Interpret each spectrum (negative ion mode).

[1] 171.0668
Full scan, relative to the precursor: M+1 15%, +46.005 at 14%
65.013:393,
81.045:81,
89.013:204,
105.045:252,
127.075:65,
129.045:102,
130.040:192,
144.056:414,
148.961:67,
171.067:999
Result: Best ion formula, uncertain: C9H7N4-. This spectrum alone may not be enough to confirm it. Estimated probability 0.63. RT 20.1 min. Collision energy 35.
Peak assignments: m/z 171.067 C9H7N4- (precursor); m/z 144.056 C8H6N3- (loss of HCN); m/z 130.040 C7H4N3- (loss of C2H3N); m/z 129.045 C8H5N2- (loss of CH2N2); m/z 105.045 C6H5N2- (loss of C3H2N2); m/z 65.013 C3HN2- (loss of C6H6N2)
Structure candidates for C9H8N4 [M-H]-, most likely first: 2-(2-phenylhydrazinyl)propanedinitrile, N#CC(C#N)NNc1ccccc1 (0.11); CC(CC(C#N)C#N)C(C#N)C#N (in silico) (0.04); 2-ethylpropane-1,1,3,3-tetracarbonitrile, CCC(C(C#N)C#N)C(C#N)C#N (0.03); not listed (0.82)

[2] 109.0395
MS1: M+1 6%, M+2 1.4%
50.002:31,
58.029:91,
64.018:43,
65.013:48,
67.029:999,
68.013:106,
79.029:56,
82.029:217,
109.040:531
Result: Neutral losses: HCN to 82.029, C2H2O to 67.029. By mass alone: 82.029 C4H4NO-, 79.029 C4H3N2-, 68.013 C3H2NO-, 67.029 C3H3N2-. RT 19.8 min. Collision energy 35.

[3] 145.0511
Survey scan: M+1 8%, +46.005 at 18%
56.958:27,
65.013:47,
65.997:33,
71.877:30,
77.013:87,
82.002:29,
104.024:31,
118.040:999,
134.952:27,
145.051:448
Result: Ion C7H5N4-, likely [M-H]- of C7H6N4; structure open. Estimated probability 0.80. RT 20.0 min. Collision energy 35.
Peak assignments: m/z 145.051 C7H5N4- (precursor); m/z 118.040 C6H4N3- (loss of HCN); m/z 77.013 C4HN2- (loss of C3H4N2); m/z 65.013 C3HN2- (loss of C4H4N2)

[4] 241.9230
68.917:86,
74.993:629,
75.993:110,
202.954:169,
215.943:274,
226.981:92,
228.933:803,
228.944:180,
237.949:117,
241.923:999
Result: Reads as inorganic or metal-containing ion. Estimated probability 0.80. RT 19.9 min. Collision energy 35.

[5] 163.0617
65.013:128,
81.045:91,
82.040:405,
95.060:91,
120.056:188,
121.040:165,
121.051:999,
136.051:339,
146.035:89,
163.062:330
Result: Neutral losses: C2H2O to 121.051, HNCO to 120.056. By mass alone: 121.051 C5H5N4-, 120.056 C6H6N3-, 95.060 C5H7N2-, 82.040 C3H4N3-, 81.045 C4H5N2-. RT 20.0 min. Collision energy 35.

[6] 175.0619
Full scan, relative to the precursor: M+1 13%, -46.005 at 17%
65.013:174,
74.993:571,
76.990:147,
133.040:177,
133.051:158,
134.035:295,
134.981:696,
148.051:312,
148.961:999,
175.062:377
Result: Best ion formula, uncertain: C7H11O5-. Much of the strong signal is not assigned to this ion. RT 19.8 min. Collision energy 35.

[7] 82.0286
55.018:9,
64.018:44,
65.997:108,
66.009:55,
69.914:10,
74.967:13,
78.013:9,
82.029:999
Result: Neutral losses: H2O to 64.018. By mass alone: 64.018 C4H2N-, 55.018 C3H3O-. RT 19.9 min. Collision energy 35.

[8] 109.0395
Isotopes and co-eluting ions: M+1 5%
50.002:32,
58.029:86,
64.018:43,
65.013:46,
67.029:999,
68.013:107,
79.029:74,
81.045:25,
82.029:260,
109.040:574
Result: Neutral losses: HCN to 82.029, C2H2O to 67.029. By mass alone: 82.029 C4H4NO-, 79.029 C4H3N2-, 68.013 C3H2NO-, 67.029 C3H3N2-. RT 20.2 min. Collision energy 35.

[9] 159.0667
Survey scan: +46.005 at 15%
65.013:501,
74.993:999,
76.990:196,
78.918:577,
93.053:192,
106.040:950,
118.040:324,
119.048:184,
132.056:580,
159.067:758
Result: By mass alone: 118.040 C6H4N3-, 106.040 C5H4N3-. RT 20.2 min. Collision energy 35.

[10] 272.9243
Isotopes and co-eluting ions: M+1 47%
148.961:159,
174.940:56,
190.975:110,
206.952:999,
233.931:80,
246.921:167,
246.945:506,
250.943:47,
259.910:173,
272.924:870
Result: Reads as inorganic or metal-containing ion. Estimated probability 0.80. RT 20.1 min. Collision energy 35.

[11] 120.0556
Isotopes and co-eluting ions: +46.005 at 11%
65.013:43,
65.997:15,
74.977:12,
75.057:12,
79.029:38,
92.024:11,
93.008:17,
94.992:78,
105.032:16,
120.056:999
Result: Neutral losses: C2H4 to 92.024. By mass alone: 92.024 C4H2N3-, 79.029 C4H3N2-. RT 19.9 min. Collision energy 35.

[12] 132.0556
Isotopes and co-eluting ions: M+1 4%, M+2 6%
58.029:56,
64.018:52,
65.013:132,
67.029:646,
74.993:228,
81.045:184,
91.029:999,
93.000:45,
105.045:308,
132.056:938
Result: Neutral losses: HCN to 105.045. By mass alone: 105.045 C6H5N2-, 91.029 C5H3N2-, 64.018 C4H2N-. RT 20.1 min. Collision energy 35.

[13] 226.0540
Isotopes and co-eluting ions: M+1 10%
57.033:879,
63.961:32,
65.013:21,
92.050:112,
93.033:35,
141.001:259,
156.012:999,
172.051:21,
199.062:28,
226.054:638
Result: By mass alone: 92.050 C6H6N-, 57.033 C3H5O-. RT 19.8 min. Collision energy 35.

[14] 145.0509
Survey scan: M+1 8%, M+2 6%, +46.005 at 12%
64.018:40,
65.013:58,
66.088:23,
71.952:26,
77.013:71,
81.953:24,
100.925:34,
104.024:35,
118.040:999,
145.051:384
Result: Ion C7H5N4-, likely [M-H]- of C7H6N4; structure open. Estimated probability 0.80. RT 19.8 min. Collision energy 35.
Peak assignments: m/z 145.051 C7H5N4- (precursor); m/z 118.040 C6H4N3- (loss of HCN); m/z 77.013 C4HN2- (loss of C3H4N2); m/z 65.013 C3HN2- (loss of C4H4N2); m/z 64.018 C4H2N- (loss of C3H3N3)

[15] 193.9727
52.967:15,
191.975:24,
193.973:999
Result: Reads as inorganic or metal-containing ion. A better scan would help confirm this. Estimated probability 0.78. RT 20.0 min. Collision energy 35.

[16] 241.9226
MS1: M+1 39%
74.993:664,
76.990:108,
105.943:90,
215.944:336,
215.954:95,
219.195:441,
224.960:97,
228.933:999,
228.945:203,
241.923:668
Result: Reads as inorganic or metal-containing ion. Estimated probability 0.80. RT 20.1 min. Collision energy 35.

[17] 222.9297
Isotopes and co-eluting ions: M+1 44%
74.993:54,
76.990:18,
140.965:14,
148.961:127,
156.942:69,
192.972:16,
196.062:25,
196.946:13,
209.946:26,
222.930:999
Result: Reads as inorganic or metal-containing ion. Estimated probability 0.80. RT 19.7 min. Collision energy 35.

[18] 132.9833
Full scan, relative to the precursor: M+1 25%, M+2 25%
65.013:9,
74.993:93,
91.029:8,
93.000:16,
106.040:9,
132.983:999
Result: No confident match or formula. RT 20.2 min. Collision energy 35.

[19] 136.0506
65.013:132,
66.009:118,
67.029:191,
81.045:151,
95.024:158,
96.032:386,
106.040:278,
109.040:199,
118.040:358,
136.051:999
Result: Neutral losses: HCN to 109.040, CH2O to 106.040. By mass alone: 118.040 C6H4N3-, 109.040 C5H5N2O-, 106.040 C5H4N3-, 95.024 C4H3N2O-, 81.045 C4H5N2-, 67.029 C3H3N2-. RT 20.1 min. Collision energy 35.

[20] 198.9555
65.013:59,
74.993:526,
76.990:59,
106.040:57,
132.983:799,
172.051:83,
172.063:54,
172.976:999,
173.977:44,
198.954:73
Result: Reads as inorganic or metal-containing ion. Estimated probability 0.80. The spectrum may be mixed. RT 19.8 min. Collision energy 35.

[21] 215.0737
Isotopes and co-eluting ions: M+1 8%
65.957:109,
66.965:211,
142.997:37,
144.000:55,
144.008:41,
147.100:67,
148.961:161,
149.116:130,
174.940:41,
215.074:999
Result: Not annotated. RT 20.2 min. Collision energy 35.

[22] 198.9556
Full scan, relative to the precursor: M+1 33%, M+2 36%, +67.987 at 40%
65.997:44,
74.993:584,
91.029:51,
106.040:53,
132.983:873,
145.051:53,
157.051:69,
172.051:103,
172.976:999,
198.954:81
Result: Reads as inorganic or metal-containing ion. Estimated probability 0.80. RT 20.2 min. Collision energy 35.

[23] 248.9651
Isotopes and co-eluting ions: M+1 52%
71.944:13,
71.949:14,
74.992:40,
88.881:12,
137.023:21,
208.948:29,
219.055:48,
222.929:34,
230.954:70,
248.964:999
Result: Reads as inorganic or metal-containing ion. A better scan would help confirm this. Estimated probability 0.78. RT 19.9 min. Collision energy 35.

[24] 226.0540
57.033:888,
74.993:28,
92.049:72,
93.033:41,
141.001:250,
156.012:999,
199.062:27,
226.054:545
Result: By mass alone: 92.049 C6H6N-, 57.033 C3H5O-. RT 20.2 min. Collision energy 35.

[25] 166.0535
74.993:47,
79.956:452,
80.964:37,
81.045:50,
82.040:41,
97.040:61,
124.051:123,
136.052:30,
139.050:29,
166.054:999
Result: No confident match or formula. RT 20.1 min. Collision energy 35.

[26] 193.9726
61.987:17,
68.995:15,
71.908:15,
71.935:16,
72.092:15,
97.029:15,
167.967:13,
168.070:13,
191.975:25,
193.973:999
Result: Reads as inorganic or metal-containing ion. A better scan would help confirm this. Estimated probability 0.78. RT 20.2 min. Collision energy 35.

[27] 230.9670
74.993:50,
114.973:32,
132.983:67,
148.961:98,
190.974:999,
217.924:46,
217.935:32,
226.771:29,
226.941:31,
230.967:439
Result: Reads as inorganic or metal-containing ion. Estimated probability 0.80. The spectrum may be mixed. RT 20.1 min. Collision energy 35.

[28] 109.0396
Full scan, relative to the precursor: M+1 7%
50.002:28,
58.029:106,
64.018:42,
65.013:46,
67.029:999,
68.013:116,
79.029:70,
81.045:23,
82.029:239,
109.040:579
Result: Neutral losses: HCN to 82.029, C2H2O to 67.029. By mass alone: 82.029 C4H4NO-, 79.029 C4H3N2-, 68.013 C3H2NO-, 67.029 C3H3N2-. RT 20.0 min. Collision energy 35.

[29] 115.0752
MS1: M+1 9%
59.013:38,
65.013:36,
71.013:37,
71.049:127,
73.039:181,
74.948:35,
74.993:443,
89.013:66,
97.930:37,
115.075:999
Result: By mass alone: 73.039 C2H5N2O-, 71.049 C4H7O-, 71.013 C3H3O2-. RT 19.8 min. Collision energy 35.

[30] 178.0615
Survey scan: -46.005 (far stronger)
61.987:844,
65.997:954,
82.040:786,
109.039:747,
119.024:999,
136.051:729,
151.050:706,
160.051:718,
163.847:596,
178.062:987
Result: Best ion formula, uncertain: C8H8N3O2-. A better scan would help confirm this. Estimated probability 0.63. RT 20.2 min. Collision energy 35.
Peak assignments: m/z 178.062 C8H8N3O2- (precursor); m/z 160.051 C8H6N3O- (loss of H2O); m/z 151.050 C7H7N2O2- (loss of HCN); m/z 136.051 C6H6N3O- (loss of C2H2O); m/z 109.039 C5H5N2O- (loss of C3H3NO); m/z 82.040 C3H4N3- (loss of C5H4O2); m/z 65.997 C3NO- (loss of C5H8N2O)

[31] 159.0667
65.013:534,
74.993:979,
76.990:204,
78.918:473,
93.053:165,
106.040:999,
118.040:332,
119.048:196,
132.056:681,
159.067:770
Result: By mass alone: 132.056 C7H6N3-, 118.040 C6H4N3-, 106.040 C5H4N3-. RT 19.8 min. Collision energy 35.

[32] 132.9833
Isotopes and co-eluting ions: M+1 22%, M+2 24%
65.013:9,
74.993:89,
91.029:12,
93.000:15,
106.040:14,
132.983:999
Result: Unknown. RT 19.7 min. Collision energy 35.

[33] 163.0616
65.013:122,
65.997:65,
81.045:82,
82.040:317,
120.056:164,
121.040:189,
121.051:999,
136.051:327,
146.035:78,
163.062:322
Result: Neutral losses: C2H2O to 121.051. By mass alone: 121.051 C5H5N4-, 120.056 C6H6N3-, 82.040 C3H4N3-, 81.045 C4H5N2-. RT 20.2 min. Collision energy 35.

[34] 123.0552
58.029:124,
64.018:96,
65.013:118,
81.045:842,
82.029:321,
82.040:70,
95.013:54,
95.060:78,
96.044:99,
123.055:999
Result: Neutral losses: HCN to 96.044, C2H2O to 81.045. By mass alone: 96.044 C5H6NO-, 95.060 C5H7N2-, 82.040 C3H4N3-, 82.029 C4H4NO-, 81.045 C4H5N2-, 64.018 C4H2N-. RT 19.9 min. Collision energy 35.

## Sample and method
Instrument: Q Exactive
Study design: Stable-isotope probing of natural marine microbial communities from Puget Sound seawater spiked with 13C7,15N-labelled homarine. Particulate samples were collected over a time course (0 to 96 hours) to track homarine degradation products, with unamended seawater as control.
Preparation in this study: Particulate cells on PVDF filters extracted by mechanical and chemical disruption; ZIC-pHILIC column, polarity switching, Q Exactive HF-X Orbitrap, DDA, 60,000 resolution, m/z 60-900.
This injection: method: HILIC negative mode DDA; material: standard mix of compounds in water; run type: standard; sample source: Standards
Dataset: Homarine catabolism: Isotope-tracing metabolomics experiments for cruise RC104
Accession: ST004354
